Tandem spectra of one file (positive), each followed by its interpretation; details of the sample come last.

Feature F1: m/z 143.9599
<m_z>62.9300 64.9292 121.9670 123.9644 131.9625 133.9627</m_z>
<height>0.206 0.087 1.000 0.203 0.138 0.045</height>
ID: Likely inorganic or metal-containing ion. Estimated probability 0.80. RT = 11.9 min

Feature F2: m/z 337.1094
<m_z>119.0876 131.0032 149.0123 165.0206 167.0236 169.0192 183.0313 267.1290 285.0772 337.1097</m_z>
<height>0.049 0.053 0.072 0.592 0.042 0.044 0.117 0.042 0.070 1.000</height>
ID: Tentative composition C18H18NaO5+. A better scan would help confirm this. Estimated probability 0.51. RT = 6.5 min.
Peaks: 337.1097: precursor | 183.0313: C8H7O5+ | 165.0206: C8H5O4+ | 119.0876: C9H11+
Candidates for C18H18O5 [M+Na]+, with the chance of each: 33% Diethylene glycol dibenzoate, O=C(OCCOCCOC(=O)c1ccccc1)c1ccccc1 | 67% none of these

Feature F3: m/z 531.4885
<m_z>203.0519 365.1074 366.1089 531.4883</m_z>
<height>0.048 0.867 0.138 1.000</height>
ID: The ion is C32H64N2NaO2+. Another ion of the same compound would help confirm this. Much of the strong signal is not assigned to this ion. RT = 11.2 min

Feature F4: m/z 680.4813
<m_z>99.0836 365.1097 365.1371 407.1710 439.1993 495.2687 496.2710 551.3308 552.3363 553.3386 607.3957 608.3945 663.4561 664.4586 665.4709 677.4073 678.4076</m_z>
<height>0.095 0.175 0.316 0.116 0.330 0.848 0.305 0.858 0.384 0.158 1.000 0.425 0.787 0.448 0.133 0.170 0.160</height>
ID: Tentative composition C42H67NO4P+. Class: Organic phosphoric acids and derivatives. Estimated probability 0.75. RT = 11.8 min.
Peaks: 664.4586: C41H63NO4P+ | 663.4561: C42H64O4P+ | 608.3945: C37H55NO4P+ | 607.3957: C38H56O4P+ | 551.3308: C34H48O4P+ | 495.2687: C30H40O4P+

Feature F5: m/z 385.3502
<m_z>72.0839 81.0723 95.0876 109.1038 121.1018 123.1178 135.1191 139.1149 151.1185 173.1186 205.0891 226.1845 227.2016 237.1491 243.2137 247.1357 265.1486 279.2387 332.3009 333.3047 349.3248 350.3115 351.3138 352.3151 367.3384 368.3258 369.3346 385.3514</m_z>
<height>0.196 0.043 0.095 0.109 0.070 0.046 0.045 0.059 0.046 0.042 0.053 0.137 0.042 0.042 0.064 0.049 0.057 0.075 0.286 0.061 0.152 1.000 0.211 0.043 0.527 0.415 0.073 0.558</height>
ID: Precursor loses NH3 to 368.3258, H2O to 367.3384, H2O + NH3 to 350.3115. Fragments with one fitting formula: 95.0876 C7H11+. RT = 5.3 min

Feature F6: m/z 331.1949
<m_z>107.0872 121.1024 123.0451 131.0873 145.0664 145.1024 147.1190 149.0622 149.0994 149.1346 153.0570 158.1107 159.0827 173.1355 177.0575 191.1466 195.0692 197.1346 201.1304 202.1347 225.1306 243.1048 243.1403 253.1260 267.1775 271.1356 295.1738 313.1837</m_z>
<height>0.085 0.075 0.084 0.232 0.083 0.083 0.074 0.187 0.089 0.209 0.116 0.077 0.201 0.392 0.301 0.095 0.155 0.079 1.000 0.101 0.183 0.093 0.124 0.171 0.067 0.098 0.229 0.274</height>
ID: C20H27O4+; most likely C20H26O4 as [M+H]+. No structure assigned. Estimated probability 0.75. RT = 6.6 min.
Peaks: 313.1837: C20H25O3+ | 295.1738: C20H23O2+ | 271.1356: C17H19O3+ | 267.1775: C19H23O+ | 253.1260: C17H17O2+ | 243.1403: C16H19O2+ | 243.1048: C15H15O3+ | 225.1306: C16H17O+ | 201.1304: C14H17O+ | 197.1346: C15H17+ | 177.0575: C10H9O3+ | 159.0827: C11H11O+ | 153.0570: C8H9O3+ | 149.1346: C11H17+ | 149.0622: C9H9O2+ | 147.1190: C11H15+ | 145.1024: C11H13+ | 145.0664: C10H9O+ | 131.0873: C10H11+ | 123.0451: C7H7O2+ | 121.1024: C9H13+ | 107.0872: C8H11+

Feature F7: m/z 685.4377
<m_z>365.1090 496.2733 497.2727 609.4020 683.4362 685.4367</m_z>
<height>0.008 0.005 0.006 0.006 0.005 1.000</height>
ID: Tentative composition C42H63NaO4P+. Another ion of the same compound would help confirm this. RT = 11.8 min

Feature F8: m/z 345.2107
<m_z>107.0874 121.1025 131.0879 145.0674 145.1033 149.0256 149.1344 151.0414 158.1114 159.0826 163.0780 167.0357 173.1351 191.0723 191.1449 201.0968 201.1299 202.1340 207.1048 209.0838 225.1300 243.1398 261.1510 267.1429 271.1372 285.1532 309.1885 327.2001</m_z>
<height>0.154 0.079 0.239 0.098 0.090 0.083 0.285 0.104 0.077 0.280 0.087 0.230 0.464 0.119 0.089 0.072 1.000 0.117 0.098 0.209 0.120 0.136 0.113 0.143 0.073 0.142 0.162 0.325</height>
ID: C21H29O4+; most likely C21H28O4 as [M+H]+. No structure assigned. Estimated probability 0.80. RT = 7.0 min.
Peaks: 327.2001: C21H27O3+ | 309.1885: C21H25O2+ | 285.1532: C18H21O3+ | 271.1372: C17H19O3+ | 261.1510: C16H21O3+ | 243.1398: C16H19O2+ | 225.1300: C16H17O+ | 209.0838: C11H13O4+ | 207.1048: C12H15O3+ | 201.1299: C14H17O+ | 191.1449: C13H19O+ | 191.0723: C11H11O3+ | 173.1351: C13H17+ | 167.0357: C8H7O4+ | 163.0780: C10H11O2+ | 159.0826: C11H11O+ | 151.0414: C8H7O3+ | 149.1344: C11H17+ | 149.0256: C8H5O3+ | 145.1033: C11H13+ | 131.0879: C10H11+ | 121.1025: C9H13+ | 107.0874: C8H11+

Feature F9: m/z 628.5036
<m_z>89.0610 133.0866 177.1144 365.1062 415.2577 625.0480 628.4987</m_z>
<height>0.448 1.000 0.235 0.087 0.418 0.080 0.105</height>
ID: [M+NH4]+ of C32H66O10; a weak lead is CCCCCCCCCCCCCCOCCOCCOCCOCCOCCOCCOCCOCCOCCO or something close to it. Class: Organooxygen compounds. Estimated probability 0.64. RT = 8.5 min.
Peaks: 628.4987: precursor | 415.2577: C18H39O10+ | 177.1144: C8H17O4+ | 133.0866: C6H13O3+ | 89.0610: C4H9O2+
Candidates for C32H66O10 [M+NH4]+, with the chance of each: 64% CCCCCCCCCCCCCCOCCOCCOCCOCCOCCOCCOCCOCCOCCO | 36% none of these

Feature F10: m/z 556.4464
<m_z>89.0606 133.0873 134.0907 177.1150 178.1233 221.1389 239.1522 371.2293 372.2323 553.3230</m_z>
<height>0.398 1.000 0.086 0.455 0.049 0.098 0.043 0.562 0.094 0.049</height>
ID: [M+NH4]+ of C28H58O9; probably Octaethylene glycol monododecyl ether, CCCCCCCCCCCCOCCOCCOCCOCCOCCOCCOCCOCCO or a near isomer. Class: Organooxygen compounds. Estimated probability 0.74. RT = 7.8 min.
Peaks: 371.2293: C16H35O9+ | 239.1522: C10H23O6+ | 221.1389: C10H21O5+ | 178.1233: C11H16NO+ | 177.1150: C8H17O4+ | 133.0873: C6H13O3+ | 89.0606: C4H9O2+
Candidates for C28H58O9 [M+NH4]+, with the chance of each: 74% Octaethylene glycol monododecyl ether, CCCCCCCCCCCCOCCOCCOCCOCCOCCOCCOCCOCCO | 26% none of these

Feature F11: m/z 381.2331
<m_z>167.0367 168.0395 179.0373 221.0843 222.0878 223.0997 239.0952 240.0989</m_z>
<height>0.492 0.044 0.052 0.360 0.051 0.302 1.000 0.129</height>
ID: C21H33O6+; most likely C21H32O6 as [M+H]+. No structure assigned. Estimated probability 0.83. RT = 6.6 min.
Peaks: 239.0952: C12H15O5+ | 223.0997: C12H15O4+ | 221.0843: C12H13O4+

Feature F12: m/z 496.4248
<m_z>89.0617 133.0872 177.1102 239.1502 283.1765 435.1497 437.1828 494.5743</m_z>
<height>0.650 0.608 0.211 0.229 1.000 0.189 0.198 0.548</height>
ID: C26H58NO7+; most likely C26H54O7 as [M+NH4]+. No structure assigned. Estimated probability 0.88. RT = 8.5 min.
Peaks: 283.1765: C12H27O7+ | 239.1502: C10H23O6+
Candidates for C26H54O7 [M+NH4]+, with the chance of each: 30% 3,6,9,12,15,18-Hexaoxadotriacontan-1-ol, CCCCCCCCCCCCCCOCCOCCOCCOCCOCCOCCO | 7% CCCCCCCCCCCCC(C)OCCOCCOCCOCCOCCOCCO (in silico) | 63% none of these

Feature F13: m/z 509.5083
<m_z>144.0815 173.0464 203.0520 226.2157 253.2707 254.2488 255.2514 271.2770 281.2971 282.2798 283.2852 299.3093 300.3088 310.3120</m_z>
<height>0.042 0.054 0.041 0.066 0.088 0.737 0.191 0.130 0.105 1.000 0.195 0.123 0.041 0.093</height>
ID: [M+H]+ of C32H64N2O2; a weak lead is N-[2-(tetradecanoylamino)ethyl]hexadecanamide, CCCCCCCCCCCCCCCC(=O)NCCNC(=O)CCCCCCCCCCCCC or something close to it. Class: Fatty Acyls. Estimated probability 0.50. RT = 11.2 min.
Peaks: 310.3120: C20H40NO+ | 299.3093: C18H39N2O+ | 282.2798: C18H36NO+ | 281.2971: C18H37N2+ | 271.2770: C16H35N2O+ | 254.2488: C16H32NO+
Candidates for C32H64N2O2 [M+H]+, with the chance of each: 50% N-[2-(tetradecanoylamino)ethyl]hexadecanamide, CCCCCCCCCCCCCCCC(=O)NCCNC(=O)CCCCCCCCCCCCC | 50% none of these

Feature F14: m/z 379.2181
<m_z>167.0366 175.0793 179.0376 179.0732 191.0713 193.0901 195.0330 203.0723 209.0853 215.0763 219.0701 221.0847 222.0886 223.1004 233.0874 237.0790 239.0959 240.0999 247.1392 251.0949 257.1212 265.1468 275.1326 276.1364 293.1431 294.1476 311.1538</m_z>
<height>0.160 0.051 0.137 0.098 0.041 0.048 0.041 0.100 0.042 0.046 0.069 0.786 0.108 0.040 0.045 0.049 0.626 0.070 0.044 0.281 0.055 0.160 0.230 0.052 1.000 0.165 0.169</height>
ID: C21H31O6+; most likely C21H30O6 as [M+H]+. No structure assigned. RT = 5.7 min

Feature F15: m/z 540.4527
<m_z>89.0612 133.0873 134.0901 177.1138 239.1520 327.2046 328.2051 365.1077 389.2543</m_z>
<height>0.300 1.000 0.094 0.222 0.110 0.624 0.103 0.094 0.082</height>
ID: [M+NH4]+ of C28H58O8; a weak lead is CCCCCCCCCCCCCCOCCOCCOCCOCCOCCOCCOCCO or something close to it. Class: Organooxygen compounds. Estimated probability 0.58. RT = 8.5 min.
Peaks: 327.2046: C14H31O8+ | 239.1520: C10H23O6+
Candidates for C28H58O8 [M+NH4]+, with the chance of each: 58% CCCCCCCCCCCCCCOCCOCCOCCOCCOCCOCCOCCO | 42% none of these

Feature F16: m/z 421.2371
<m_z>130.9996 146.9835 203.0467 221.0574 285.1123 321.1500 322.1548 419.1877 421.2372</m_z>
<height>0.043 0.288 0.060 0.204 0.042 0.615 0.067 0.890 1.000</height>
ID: The ion is C18H39NaO7P+. A better scan would help confirm this. RT = 7.3 min

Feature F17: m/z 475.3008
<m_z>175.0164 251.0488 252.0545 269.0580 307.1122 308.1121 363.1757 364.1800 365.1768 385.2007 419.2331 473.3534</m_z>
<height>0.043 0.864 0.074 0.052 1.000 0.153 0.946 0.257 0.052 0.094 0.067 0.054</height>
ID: C28H44O4P+; most likely C28H43O4P as [M+H]+. No structure assigned. Class: Organic phosphoric acids and derivatives. Estimated probability 0.90. RT = 8.4 min.
Peaks: 363.1757: C20H28O4P+ | 307.1122: C16H20O4P+ | 175.0164: C6H8O4P+
Candidates for C28H43O4P [M+H]+, with the chance of each: 30% bis(2,4-ditert-butylphenyl) hydrogen phosphate, CC(C)(C)c1ccc(OP(=O)(O)Oc2ccc(C(C)(C)C)cc2C(C)(C)C)c(C(C)(C)C)c1 | 7% bis(2,6-ditert-butylphenyl) hydrogen phosphate, CC(C)(C)c1cccc(C(C)(C)C)c1OP(=O)(O)Oc1c(C(C)(C)C)cccc1C(C)(C)C | 4% CC(C)(C)CC(C)(C)c1ccc(OP(=O)(O)Oc2ccc(C(C)(C)CC(C)(C)C)cc2)cc1 | 3% bis(3,5-ditert-butylphenyl) hydrogen phosphate, CC(C)(C)c1cc(OP(=O)(O)Oc2cc(C(C)(C)C)cc(C(C)(C)C)c2)cc(C(C)(C)C)c1 | 56% none of these

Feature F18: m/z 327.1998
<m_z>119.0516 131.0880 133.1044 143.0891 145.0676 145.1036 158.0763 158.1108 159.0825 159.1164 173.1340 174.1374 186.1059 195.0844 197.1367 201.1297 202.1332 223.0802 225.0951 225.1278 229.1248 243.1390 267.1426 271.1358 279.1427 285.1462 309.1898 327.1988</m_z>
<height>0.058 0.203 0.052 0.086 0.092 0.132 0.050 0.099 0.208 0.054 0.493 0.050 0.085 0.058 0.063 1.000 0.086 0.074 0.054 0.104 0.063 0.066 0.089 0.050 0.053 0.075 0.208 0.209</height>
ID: C21H27O3+; most likely C21H26O3 as [M+H]+. No structure assigned. Estimated probability 0.80. RT = 7.0 min.
Peaks: 327.1988: precursor | 309.1898: C21H25O2+ | 271.1358: C17H19O3+ | 243.1390: C16H19O2+ | 229.1248: C15H17O2+ | 225.1278: C16H17O+ | 201.1297: C14H17O+ | 173.1340: C13H17+ | 159.1164: C12H15+ | 159.0825: C11H11O+ | 145.1036: C11H13+ | 131.0880: C10H11+

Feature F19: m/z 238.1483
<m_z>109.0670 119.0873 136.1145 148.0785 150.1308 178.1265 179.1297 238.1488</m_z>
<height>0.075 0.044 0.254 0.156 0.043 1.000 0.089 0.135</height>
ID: Formula candidates: C10H24NO3S+ (62% of fragment height). Precursor loses C2H4O2 to 178.1265. Fragments with one fitting formula: 136.1145 C9H14N+. RT = 5.4 min

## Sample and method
Source given for the study: food fermentation metagenome
Instrument: maXis
Preparation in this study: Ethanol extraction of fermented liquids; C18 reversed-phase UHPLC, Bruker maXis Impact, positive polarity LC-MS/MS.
Run details: extract: ethanol; setting: beverage; food ontology: complex; material: Beer; method: C18 RP-UHPLC, positive mode, maXis Impact
Dataset: GFOP - Food - Plate3 fermentedLQ
